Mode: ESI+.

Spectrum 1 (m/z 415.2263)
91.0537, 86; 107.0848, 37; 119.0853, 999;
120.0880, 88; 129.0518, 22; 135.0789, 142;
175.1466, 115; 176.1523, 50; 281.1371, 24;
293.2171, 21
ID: Formula: undetermined. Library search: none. tR 218 s.

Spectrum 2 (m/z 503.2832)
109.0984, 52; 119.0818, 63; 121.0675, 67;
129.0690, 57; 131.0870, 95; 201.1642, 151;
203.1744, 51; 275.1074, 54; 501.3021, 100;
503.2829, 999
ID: Formula: undetermined. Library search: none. tR 218 s.

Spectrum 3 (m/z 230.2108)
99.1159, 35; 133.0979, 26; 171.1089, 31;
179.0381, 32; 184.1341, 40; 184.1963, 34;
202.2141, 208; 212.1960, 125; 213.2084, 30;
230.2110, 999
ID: Ion formula probably C13H28NO2+. tR 219 s.

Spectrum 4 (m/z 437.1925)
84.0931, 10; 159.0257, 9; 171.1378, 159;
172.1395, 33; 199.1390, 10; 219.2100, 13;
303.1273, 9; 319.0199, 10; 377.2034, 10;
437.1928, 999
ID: Ion formula probably C24H30NaO6+. Estimated probability 0.66. tR 219 s.
Chance of each structure for C24H30O6 [M+Na]+: 0.26 Eplerenone, COC(=O)C1CC2=CC(=O)CCC2(C)C23OC2CC2(C)C(CCC24CCC(=O)O4)C13 | 0.05 Estriol triacetate, CC(=O)Oc1ccc2c(c1)CCC1C2CCC2(C)C1CC(OC(C)=O)C2OC(C)=O | 0.05 Estra-1,3,5(10)-triene-3,6beta,17beta-triol triacetate, CC(=O)Oc1ccc2c(c1)C(OC(C)=O)CC1C2CCC2(C)C(OC(C)=O)CCC12 | 0.64 none of these
Peak assignments: 159.0257 = C4H8NaO5+ | 171.1378 = C10H19O2+ | 219.2100 = C16H27+ | 437.1928 = precursor

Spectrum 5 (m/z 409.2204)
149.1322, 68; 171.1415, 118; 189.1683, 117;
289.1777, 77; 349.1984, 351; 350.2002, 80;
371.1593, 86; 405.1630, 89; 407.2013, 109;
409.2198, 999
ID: Ion formula probably C20H34NaO7+. This scan alone may not settle the call. tR 219 s.

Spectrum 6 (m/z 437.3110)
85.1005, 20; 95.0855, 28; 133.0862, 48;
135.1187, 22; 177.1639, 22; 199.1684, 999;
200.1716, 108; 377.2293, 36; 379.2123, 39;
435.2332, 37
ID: [M+H]+ of C22H44O8; best candidate, uncertain: CCCCCCCCCC(=O)OCCOCCOCCOCCOCCOCCO. Likely class: Fatty Acyls. Estimated probability 0.56. tR 232 s.
Chance of each structure for C22H44O8 [M+H]+: 0.56 CCCCCCCCCC(=O)OCCOCCOCCOCCOCCOCCO | 0.44 none of these
Peak assignments: 133.0862 = C6H13O3+ | 199.1684 = C12H23O2+

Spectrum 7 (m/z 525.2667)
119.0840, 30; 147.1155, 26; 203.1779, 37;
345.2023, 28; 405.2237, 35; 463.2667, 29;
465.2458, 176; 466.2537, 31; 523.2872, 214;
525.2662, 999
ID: Ion formula probably C25H42NaO10+. This scan alone may not settle the call. Estimated probability 0.73. tR 237 s.
Peak assignments: 345.2023 = C19H30NaO4+ | 405.2237 = C21H34NaO6+ | 463.2667 = C24H40NaO7+ loss of CH2O3 | 465.2458 = C23H38NaO8+ loss of C2H4O2 | 525.2662 = precursor

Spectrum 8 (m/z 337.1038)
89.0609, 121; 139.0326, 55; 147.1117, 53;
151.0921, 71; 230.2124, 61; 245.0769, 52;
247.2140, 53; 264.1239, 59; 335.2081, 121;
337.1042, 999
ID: Ion formula probably C18H18NaO5+. This scan alone may not settle the call. tR 243 s.

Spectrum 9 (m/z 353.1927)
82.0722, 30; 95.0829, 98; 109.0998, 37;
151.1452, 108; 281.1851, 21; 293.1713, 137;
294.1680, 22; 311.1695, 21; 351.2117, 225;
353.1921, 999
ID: Ion formula probably C17H30NaO6+. Estimated probability 0.55. tR 243 s.
Peak assignments: 293.1713 = C15H26NaO4+ loss of C2H4O2 | 353.1921 = precursor

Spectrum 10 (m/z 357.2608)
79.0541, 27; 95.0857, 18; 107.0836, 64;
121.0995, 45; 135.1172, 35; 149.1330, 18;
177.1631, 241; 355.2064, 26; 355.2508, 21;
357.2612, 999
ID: Formula: undetermined. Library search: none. tR 246 s.

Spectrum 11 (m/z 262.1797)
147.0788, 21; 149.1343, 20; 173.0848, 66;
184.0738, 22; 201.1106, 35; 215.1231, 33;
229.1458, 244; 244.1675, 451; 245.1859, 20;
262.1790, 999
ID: Ion formula C16H24NO2+; adduct and structure open. This scan alone may not settle the call. tR 247 s.

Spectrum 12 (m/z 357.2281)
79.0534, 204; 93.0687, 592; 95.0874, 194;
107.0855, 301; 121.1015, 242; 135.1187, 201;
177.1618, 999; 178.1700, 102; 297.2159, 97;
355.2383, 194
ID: Ion formula C19H33O6+; adduct and structure open. tR 247 s.

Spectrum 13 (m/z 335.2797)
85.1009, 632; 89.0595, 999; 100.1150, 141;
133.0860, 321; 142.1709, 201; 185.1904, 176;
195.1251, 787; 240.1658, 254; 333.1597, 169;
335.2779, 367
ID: [M+H]+ of C18H38O5; a weak lead is 2-[2-[2-(2-decoxyethoxy)ethoxy]ethoxy]ethanol, CCCCCCCCCCOCCOCCOCCOCCO or something close to it. Likely class: Organooxygen compounds. This scan alone may not settle the call. Estimated probability 0.51. tR 250 s.
Chance of each structure for C18H38O5 [M+H]+: 0.51 2-[2-[2-(2-decoxyethoxy)ethoxy]ethoxy]ethanol, CCCCCCCCCCOCCOCCOCCOCCO | 0.05 2-[2-[2-[2-(3-methylnonoxy)ethoxy]ethoxy]ethoxy]ethanol, CCCCCCC(C)CCOCCOCCOCCOCCO | 0.03 2-[2-[2-[2-(2-methylnonoxy)ethoxy]ethoxy]ethoxy]ethanol, CCCCCCCC(C)COCCOCCOCCOCCO | 0.41 none of these
Peak assignments: 85.1009 = C6H13+ | 185.1904 = C12H25O+ | 335.2779 = precursor

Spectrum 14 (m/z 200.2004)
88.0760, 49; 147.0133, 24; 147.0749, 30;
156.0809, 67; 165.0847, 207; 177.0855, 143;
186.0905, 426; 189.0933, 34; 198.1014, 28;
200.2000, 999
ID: C12H26NO+; most likely C12H25NO as [M+H]+. No structure assigned. tR 251 s.

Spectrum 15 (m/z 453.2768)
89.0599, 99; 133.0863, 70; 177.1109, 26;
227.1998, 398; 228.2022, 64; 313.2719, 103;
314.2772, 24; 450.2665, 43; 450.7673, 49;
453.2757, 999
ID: Formula: undetermined. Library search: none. tR 255 s.

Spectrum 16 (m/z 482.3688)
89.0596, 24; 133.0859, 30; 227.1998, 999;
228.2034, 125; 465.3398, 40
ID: Likely CCCCCCCCCCCC(=O)OCCOCCOCCOCCOCCOCCO or a close isomer (C24H48O8, [M+NH4]+). Likely class: Fatty Acyls. Estimated probability 0.77. tR 268 s.
Chance of each structure for C24H48O8 [M+NH4]+: 0.77 CCCCCCCCCCCC(=O)OCCOCCOCCOCCOCCOCCO | 0.23 none of these
Peak assignments: 227.1998 = C14H27O2+ | 465.3398 = C24H49O8+ loss of NH3

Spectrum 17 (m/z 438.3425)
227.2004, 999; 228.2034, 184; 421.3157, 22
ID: Likely CCCCCCCCCCCC(=O)OCCOCCOCCOCCOCCO or a close isomer (C22H44O7, [M+NH4]+). Likely class: Fatty Acyls. Estimated probability 0.75. tR 271 s.
Chance of each structure for C22H44O7 [M+NH4]+: 0.75 CCCCCCCCCCCC(=O)OCCOCCOCCOCCOCCO | 0.25 none of these
Peak assignments: 227.2004 = C14H27O2+

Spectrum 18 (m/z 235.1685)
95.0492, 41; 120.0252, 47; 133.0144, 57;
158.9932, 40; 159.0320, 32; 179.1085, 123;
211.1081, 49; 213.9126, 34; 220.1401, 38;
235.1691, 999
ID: Ion formula C15H23O2+; adduct and structure open. This scan alone may not settle the call. tR 280 s.

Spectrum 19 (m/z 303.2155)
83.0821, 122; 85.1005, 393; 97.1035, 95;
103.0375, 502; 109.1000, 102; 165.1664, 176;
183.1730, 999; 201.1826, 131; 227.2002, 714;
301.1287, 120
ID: Ion formula probably C16H31O5+. This scan alone may not settle the call. Estimated probability 0.69. tR 284 s.
Peak assignments: 85.1005 = C6H13+ | 109.1000 = C8H13+ | 183.1730 = C12H23O+ | 227.2002 = C14H27O2+ loss of C2H4O3

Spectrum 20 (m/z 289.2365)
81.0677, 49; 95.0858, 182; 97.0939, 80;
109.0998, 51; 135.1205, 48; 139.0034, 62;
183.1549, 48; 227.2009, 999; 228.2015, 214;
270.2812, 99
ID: Ion formula probably C16H33O4+. Another ion of the same compound would help confirm this. Estimated probability 0.66. tR 286 s.
Peak assignments: 95.0858 = C7H11+ | 227.2009 = C14H27O2+ loss of C2H6O2

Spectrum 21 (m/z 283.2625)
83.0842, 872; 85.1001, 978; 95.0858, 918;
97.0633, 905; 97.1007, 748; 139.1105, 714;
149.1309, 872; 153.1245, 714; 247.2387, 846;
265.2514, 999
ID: Ion formula C18H35O2+; adduct and structure open. tR 302 s.

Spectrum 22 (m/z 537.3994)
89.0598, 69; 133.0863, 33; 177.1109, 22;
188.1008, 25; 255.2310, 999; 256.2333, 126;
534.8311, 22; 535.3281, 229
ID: [M+H]+ of C28H56O9; a weak lead is CCCCCCCCCCCCCC(=O)OCCOCCOCCOCCOCCOCCOCCO or something close to it. Likely class: Fatty Acyls. Estimated probability 0.67. tR 307 s.
Chance of each structure for C28H56O9 [M+H]+: 0.67 CCCCCCCCCCCCCC(=O)OCCOCCOCCOCCOCCOCCOCCO | 0.33 none of these
Peak assignments: 89.0598 = C4H9O2+ | 255.2310 = C16H31O2+

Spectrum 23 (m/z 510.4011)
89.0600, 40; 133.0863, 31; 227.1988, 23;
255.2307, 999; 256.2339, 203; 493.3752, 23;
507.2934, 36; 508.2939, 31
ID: [M+NH4]+ of C26H52O8; a weak lead is CCCCCCCCCCCCCC(=O)OCCOCCOCCOCCOCCOCCO or something close to it. Estimated probability 0.59. tR 310 s.
Chance of each structure for C26H52O8 [M+NH4]+: 0.59 CCCCCCCCCCCCCC(=O)OCCOCCOCCOCCOCCOCCO | 0.41 none of these
Peak assignments: 89.0600 = C4H9O2+ | 255.2307 = C16H31O2+

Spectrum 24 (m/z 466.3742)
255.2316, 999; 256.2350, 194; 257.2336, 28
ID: [M+NH4]+ of C24H48O7; a weak lead is CCCCCCCCCCCCCC(=O)OCCOCCOCCOCCOCCO or something close to it. Likely class: Fatty Acyls. Estimated probability 0.67. tR 314 s.
Chance of each structure for C24H48O7 [M+NH4]+: 0.67 CCCCCCCCCCCCCC(=O)OCCOCCOCCOCCOCCO | 0.33 none of these
Peak assignments: 255.2316 = C16H31O2+

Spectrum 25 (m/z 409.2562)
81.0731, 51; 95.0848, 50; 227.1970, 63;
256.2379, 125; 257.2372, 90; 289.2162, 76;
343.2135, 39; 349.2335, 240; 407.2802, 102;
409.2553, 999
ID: Ion formula probably C21H38NaO6+. Estimated probability 0.53. tR 315 s.
Peak assignments: 95.0848 = C7H11+ | 289.2162 = C19H29O2+ | 349.2335 = C19H34NaO4+ loss of C2H4O2 | 409.2553 = precursor

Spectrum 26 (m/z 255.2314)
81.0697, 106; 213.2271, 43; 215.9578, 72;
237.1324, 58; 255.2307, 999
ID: Ion formula probably C16H31O2+. tR 318 s.

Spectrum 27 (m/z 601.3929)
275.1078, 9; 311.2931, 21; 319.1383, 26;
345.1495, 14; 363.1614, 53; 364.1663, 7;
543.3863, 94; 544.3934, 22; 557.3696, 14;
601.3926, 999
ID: Likely CCCCCCCCCCCCCCCC(=O)OCCOCCOCCOCCOCCOCCOCC(=O)O or a close isomer (C30H58O10, [M+Na]+). Estimated probability 0.74. tR 345 s.
Chance of each structure for C30H58O10 [M+Na]+: 0.74 CCCCCCCCCCCCCCCC(=O)OCCOCCOCCOCCOCCOCCOCC(=O)O | 0.26 none of these
Peak assignments: 311.2931 = C20H39O2+ | 319.1383 = C14H23O8+ | 345.1495 = C14H26NaO8+ | 363.1614 = C14H28NaO9+ | 601.3926 = precursor

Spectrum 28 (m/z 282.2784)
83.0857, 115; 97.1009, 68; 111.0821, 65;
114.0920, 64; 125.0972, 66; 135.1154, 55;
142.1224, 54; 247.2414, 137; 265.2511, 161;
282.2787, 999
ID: A weak lead: FA 18:1 amide, C18H35NO, [M+H]+. Estimated probability 0.51. tR 357 s.
Peak assignments: 83.0857 = C6H11+ | 97.1009 = C7H13+ | 114.0920 = C6H12NO+ | 142.1224 = C8H16NO+ | 247.2414 = C18H31+ loss of H2O + NH3 | 265.2511 = C18H33O+ loss of NH3 | 282.2787 = precursor

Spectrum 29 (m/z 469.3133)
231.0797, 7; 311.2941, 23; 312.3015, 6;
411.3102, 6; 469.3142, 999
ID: [M+Na]+ of C24H46O7; a weak lead is 2-[2-[2-(2-hexadecanoyloxyethoxy)ethoxy]ethoxy]acetic acid, CCCCCCCCCCCCCCCC(=O)OCCOCCOCCOCC(=O)O or something close to it. Another ion of the same compound would help confirm this. Estimated probability 0.57. tR 358 s.
Peak assignments: 311.2941 = C20H39O2+ | 469.3142 = precursor

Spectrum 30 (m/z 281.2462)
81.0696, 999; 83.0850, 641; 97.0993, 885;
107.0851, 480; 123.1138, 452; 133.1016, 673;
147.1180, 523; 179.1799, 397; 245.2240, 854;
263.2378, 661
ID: Ion formula C18H33O2+; adduct and structure open. This scan alone may not settle the call. tR 367 s.

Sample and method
Sample origin: Homo sapiens
MS platform: maXis
This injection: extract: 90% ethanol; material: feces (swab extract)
Dataset: AMG 500 09202016
